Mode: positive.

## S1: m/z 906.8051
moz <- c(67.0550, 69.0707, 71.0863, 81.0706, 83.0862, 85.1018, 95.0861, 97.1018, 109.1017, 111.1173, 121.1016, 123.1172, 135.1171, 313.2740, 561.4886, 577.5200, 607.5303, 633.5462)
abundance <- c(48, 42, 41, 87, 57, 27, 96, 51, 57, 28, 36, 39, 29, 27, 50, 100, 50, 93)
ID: Ion formula probably C56H106NO7+. The spectrum may be mixed. Retention 1108 s. CE 27.5.

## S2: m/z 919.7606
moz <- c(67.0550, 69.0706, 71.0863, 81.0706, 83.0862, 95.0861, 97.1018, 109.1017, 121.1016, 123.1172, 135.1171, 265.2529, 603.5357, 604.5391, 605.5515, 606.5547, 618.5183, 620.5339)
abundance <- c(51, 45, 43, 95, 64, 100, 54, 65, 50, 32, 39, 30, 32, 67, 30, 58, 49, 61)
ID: Ion formula probably C59H100NO6+. The spectrum may be mixed. Retention 1108 s. CE 27.5.

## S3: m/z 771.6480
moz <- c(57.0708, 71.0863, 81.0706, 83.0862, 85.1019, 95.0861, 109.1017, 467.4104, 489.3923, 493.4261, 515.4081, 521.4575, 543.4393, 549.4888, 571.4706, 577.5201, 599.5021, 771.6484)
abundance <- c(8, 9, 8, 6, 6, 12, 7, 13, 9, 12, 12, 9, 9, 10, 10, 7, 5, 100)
label <- c("C4H9+", "C5H11+", "C6H9+", "C6H11+", "C6H13+", "C7H11+", "C8H13+", NA, "C29H54NaO4+", NA, "C31H56NaO4+", NA, "C33H60NaO4+", NA, "C35H64NaO4+", NA, "C37H68NaO4+", "C47H88NaO6+ precursor")
ID: Ion formula probably C47H88NaO6+. Retention 1109 s. CE 27.5.

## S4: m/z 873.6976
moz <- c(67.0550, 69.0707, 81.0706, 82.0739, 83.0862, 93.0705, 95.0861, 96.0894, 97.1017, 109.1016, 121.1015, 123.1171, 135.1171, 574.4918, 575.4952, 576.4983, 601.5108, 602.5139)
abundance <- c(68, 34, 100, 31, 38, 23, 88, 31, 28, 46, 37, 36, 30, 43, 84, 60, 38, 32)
label <- c("C5H7+", "C5H9+", "C6H9+", NA, "C6H11+", "C7H9+", "C7H11+", NA, "C7H13+", "C8H13+", NA, NA, NA, NA, NA, NA, NA, NA)
ID: Ion formula probably C55H94NaO6+. The spectrum may be mixed. Retention 1110 s. CE 27.5.

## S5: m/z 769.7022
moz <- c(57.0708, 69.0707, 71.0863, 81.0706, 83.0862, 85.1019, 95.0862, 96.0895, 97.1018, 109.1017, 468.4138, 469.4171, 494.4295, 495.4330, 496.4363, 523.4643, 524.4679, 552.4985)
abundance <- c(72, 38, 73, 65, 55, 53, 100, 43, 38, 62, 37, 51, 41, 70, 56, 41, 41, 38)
label <- c("C4H9+", "C5H9+", "C5H11+", "C6H9+", "C6H11+", "C6H13+", "C7H11+", NA, "C7H13+", "C8H13+", NA, NA, NA, NA, NA, NA, "C32H62NO4+", NA)
ID: Ion formula probably C46H93N2O6+. This ion alone may not settle the call. Estimated probability 0.86. Retention 1111 s. CE 27.5.

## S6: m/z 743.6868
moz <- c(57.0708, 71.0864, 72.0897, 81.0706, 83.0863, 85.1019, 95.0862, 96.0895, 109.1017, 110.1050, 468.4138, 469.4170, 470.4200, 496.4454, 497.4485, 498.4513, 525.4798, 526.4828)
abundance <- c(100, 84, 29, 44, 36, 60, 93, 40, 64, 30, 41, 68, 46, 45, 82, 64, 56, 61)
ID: Low-mass fragments fit 109.1017 C8H13+, 95.0862 C7H11+, 85.1019 C6H13+, 83.0863 C6H11+, 81.0706 C6H9+, 71.0864 C5H11+. Retention 1113 s. CE 27.5.

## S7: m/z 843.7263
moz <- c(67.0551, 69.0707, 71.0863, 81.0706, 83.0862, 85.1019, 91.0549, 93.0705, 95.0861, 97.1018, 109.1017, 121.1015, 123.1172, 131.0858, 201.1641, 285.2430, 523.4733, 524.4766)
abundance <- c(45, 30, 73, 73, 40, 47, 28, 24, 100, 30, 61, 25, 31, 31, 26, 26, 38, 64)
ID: Ion formula probably C53H96NO6+. Retention 1115 s. CE 27.5.

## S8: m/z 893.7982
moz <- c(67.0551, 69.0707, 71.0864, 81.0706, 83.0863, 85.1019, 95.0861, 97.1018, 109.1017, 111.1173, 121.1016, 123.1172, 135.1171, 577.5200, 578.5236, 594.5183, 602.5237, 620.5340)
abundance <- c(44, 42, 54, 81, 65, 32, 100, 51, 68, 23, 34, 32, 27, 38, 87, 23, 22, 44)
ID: Ion formula probably C55H106NO7+. Retention 1115 s. CE 27.5.

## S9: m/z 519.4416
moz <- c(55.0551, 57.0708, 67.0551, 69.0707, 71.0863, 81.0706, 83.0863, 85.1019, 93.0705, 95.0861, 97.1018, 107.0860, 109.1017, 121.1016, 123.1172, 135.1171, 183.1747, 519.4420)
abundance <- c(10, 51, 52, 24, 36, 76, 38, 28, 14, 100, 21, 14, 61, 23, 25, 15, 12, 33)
label <- c("C4H7+", "C4H9+", "C5H7+", "C5H9+", "C5H11+", "C6H9+", "C6H11+", "C6H13+", "C7H9+", "C7H11+", "C7H13+", "C8H11+", "C8H13+", NA, NA, NA, "C12H23O+", "C33H59O4+ precursor")
ID: Ion formula probably C33H59O4+. Likely class: Glycerolipids. Estimated probability 0.76. Retention 1115 s. CE 27.5.

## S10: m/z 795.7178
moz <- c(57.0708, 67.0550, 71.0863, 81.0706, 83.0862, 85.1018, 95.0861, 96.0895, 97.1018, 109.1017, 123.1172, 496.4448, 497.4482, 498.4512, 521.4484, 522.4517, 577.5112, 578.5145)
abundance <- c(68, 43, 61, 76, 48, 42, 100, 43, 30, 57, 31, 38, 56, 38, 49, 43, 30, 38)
label <- c("C4H9+", "C5H7+", "C5H11+", "C6H9+", "C6H11+", "C6H13+", "C7H11+", NA, "C7H13+", "C8H13+", NA, NA, NA, NA, NA, NA, "C36H67NO4+•", NA)
ID: Ion formula probably C48H95N2O6+. This ion alone may not settle the call. Estimated probability 0.89. Retention 1119 s. CE 27.5.

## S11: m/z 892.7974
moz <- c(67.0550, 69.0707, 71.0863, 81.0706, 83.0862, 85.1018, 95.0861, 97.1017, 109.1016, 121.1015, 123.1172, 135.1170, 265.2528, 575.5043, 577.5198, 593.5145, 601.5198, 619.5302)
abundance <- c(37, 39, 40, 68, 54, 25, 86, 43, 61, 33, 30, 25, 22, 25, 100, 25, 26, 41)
label <- c("C5H7+", "C5H9+", "C5H11+", "C6H9+", "C6H11+", "C6H13+", "C7H11+", "C7H13+", "C8H13+", NA, NA, NA, NA, "C37H67O4+", "C37H69O4+", NA, NA, NA)
ID: The ion is C55H106NO7+. This scan alone may not settle the call. Estimated probability 0.92. Retention 1119 s. CE 27.5.

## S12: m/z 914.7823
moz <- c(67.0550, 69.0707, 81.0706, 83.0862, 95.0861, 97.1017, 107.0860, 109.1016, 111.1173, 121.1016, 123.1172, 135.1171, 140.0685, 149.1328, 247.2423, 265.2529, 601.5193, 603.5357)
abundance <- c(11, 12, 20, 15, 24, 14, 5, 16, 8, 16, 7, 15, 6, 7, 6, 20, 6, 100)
label <- c("C5H7+", "C5H9+", "C6H9+", "C6H11+", "C7H11+", "C7H13+", "C8H11+", "C8H13+", "C8H15+", NA, NA, NA, NA, NA, "C18H31+", "C18H33O+", NA, "C39H71O4+")
ID: Ion formula probably C57H104NO7+. Retention 1120 s. CE 27.5.

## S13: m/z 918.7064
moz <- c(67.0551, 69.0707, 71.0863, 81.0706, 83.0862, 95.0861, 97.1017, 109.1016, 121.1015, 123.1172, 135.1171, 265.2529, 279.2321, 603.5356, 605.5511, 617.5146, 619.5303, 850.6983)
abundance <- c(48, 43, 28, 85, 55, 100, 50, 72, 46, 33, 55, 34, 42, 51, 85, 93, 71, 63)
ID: Low-mass fragments fit 109.1016 C8H13+, 97.1017 C7H13+, 95.0861 C7H11+, 83.0862 C6H11+, 81.0706 C6H9+, 71.0863 C5H11+, 69.0707 C5H9+, 67.0551 C5H7+. The spectrum may be mixed. Retention 1121 s. CE 27.5.

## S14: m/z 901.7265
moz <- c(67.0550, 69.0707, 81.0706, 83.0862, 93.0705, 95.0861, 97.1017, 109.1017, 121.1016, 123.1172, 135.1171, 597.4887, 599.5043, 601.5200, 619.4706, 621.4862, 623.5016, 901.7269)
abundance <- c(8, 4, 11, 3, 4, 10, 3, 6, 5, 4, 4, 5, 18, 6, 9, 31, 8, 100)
label <- c("C5H7+", "C5H9+", "C6H9+", "C6H11+", "C7H9+", "C7H11+", "C7H13+", "C8H13+", NA, NA, NA, NA, NA, NA, "C39H64NaO4+", "C39H66NaO4+", "C39H68NaO4+", "C57H98NaO6+ precursor")
ID: Ion formula probably C57H98NaO6+. Retention 1122 s. CE 27.5.

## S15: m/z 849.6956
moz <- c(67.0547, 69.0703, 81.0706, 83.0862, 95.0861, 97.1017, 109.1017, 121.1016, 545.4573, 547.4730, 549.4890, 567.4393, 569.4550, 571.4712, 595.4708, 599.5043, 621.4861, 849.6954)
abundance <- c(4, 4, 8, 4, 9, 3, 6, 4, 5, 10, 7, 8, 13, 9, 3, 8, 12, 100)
label <- c("C5H7+", "C5H9+", "C6H9+", "C6H11+", "C7H11+", "C7H13+", "C8H13+", NA, NA, NA, NA, "C35H60NaO4+", "C35H62NaO4+", "C35H64NaO4+", "C37H64NaO4+", NA, "C39H66NaO4+", "C53H94NaO6+ precursor")
ID: Ion formula probably C53H94NaO6+. Retention 1122 s. CE 27.5.

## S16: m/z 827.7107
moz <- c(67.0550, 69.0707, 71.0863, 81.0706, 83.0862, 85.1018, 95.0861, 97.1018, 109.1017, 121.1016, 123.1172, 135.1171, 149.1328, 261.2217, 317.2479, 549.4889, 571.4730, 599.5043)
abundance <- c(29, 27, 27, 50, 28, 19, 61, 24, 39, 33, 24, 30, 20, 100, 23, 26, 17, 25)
label <- c("C5H7+", "C5H9+", "C5H11+", "C6H9+", "C6H11+", "C6H13+", "C7H11+", "C7H13+", "C8H13+", NA, NA, NA, NA, "C18H29O+", "C21H33O2+", "C35H65O4+", "C37H63O4+", "C39H67O4+")
ID: Ion formula probably C53H95O6+. Retention 1126 s. CE 27.5.

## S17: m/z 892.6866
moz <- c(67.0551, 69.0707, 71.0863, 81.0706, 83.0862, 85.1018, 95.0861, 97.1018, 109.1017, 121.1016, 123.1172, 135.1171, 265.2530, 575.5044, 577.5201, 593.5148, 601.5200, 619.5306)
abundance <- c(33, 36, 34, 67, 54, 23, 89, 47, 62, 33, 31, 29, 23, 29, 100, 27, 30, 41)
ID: Low-mass fragments fit 109.1017 C8H13+, 97.1018 C7H13+, 95.0861 C7H11+, 85.1018 C6H13+, 83.0862 C6H11+, 81.0706 C6H9+, 71.0863 C5H11+, 69.0707 C5H9+, 67.0551 C5H7+. The spectrum may be mixed. Retention 1126 s. CE 27.5.

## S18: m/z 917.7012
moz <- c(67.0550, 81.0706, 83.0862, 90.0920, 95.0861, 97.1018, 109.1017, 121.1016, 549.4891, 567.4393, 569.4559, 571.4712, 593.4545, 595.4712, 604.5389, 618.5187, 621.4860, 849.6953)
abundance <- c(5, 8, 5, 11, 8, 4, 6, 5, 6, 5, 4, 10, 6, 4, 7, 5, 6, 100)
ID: The ion is C57H98KO6+. This ion alone may not settle the call. Retention 1127 s. CE 27.5.

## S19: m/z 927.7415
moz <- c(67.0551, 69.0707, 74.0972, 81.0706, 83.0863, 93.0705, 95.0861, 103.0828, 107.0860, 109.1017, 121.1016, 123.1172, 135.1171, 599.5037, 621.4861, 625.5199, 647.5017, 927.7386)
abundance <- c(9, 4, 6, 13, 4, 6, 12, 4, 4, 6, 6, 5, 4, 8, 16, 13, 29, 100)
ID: Low-mass fragments fit 109.1017 C8H13+, 107.0860 C8H11+, 95.0861 C7H11+, 93.0705 C7H9+, 83.0863 C6H11+, 81.0706 C6H9+, 74.0972 C4H12N+, 69.0707 C5H9+, 67.0551 C5H7+. Retention 1129 s. CE 27.5.

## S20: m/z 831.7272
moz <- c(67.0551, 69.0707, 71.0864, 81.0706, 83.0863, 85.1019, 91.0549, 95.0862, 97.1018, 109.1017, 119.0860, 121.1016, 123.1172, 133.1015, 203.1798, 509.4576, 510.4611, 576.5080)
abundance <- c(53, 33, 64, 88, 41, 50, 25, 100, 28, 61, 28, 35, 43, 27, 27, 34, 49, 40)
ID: Ion formula probably C52H96NO6+. Retention 1130 s. CE 27.5.

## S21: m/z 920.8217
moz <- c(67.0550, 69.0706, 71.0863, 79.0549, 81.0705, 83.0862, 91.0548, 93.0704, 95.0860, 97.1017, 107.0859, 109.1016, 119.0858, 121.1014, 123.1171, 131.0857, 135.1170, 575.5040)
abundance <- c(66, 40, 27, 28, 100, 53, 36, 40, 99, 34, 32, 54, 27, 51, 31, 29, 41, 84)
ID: Ion formula probably C57H108NO7+. The spectrum may be mixed. Retention 1131 s. CE 27.5.

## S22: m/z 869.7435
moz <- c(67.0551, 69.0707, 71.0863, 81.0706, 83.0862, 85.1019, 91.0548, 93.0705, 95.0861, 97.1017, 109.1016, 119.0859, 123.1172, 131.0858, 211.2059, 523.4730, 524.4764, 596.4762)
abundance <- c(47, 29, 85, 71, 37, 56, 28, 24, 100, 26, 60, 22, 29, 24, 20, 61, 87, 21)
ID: Ion formula probably C55H98NO6+. Retention 1135 s. CE 27.5.

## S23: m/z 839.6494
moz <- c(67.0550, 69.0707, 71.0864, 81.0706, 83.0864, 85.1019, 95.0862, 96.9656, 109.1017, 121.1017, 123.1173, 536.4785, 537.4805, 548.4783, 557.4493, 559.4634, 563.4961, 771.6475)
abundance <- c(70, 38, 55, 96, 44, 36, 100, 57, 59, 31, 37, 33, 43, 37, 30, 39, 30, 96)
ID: Low-mass fragments fit 109.1017 C8H13+, 95.0862 C7H11+, 85.1019 C6H13+, 83.0864 C6H11+, 81.0706 C6H9+, 71.0864 C5H11+, 69.0707 C5H9+, 67.0550 C5H7+. Retention 1136 s. CE 27.5.

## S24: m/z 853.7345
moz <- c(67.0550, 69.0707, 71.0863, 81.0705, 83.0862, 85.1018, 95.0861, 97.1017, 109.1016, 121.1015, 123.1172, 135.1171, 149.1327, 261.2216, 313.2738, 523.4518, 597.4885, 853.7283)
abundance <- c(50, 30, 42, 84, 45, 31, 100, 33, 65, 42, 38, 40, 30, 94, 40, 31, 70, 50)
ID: Low-mass fragments fit 109.1016 C8H13+, 97.1017 C7H13+, 95.0861 C7H11+, 85.1018 C6H13+, 83.0862 C6H11+, 81.0705 C6H9+, 71.0863 C5H11+, 69.0707 C5H9+, 67.0550 C5H7+. Retention 1136 s. CE 27.5.

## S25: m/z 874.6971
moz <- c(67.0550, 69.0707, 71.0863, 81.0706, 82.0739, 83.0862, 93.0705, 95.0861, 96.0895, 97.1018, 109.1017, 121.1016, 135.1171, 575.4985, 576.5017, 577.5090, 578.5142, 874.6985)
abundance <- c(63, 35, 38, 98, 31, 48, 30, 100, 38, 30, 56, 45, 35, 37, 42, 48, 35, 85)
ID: Low-mass fragments fit 109.1017 C8H13+, 97.1018 C7H13+, 95.0861 C7H11+, 93.0705 C7H9+, 83.0862 C6H11+, 81.0706 C6H9+, 71.0863 C5H11+, 69.0707 C5H9+, 67.0550 C5H7+. The spectrum may be mixed. Retention 1136 s. CE 27.5.

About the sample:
Species: Homo sapiens
Mass spectrometer: Thermo Q Exactive Orbitrap
Preparation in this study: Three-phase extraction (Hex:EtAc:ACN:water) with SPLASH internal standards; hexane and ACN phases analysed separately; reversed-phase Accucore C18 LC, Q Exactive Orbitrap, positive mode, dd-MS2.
This injection: clinical group: healthy; material: adipose tissue; extract: hexane phase (neutral lipids); chromatography: Reversed phase; Thermo Accucore C18 (150 x 2.1mm,2.6um); extraction phase: HEX
Study: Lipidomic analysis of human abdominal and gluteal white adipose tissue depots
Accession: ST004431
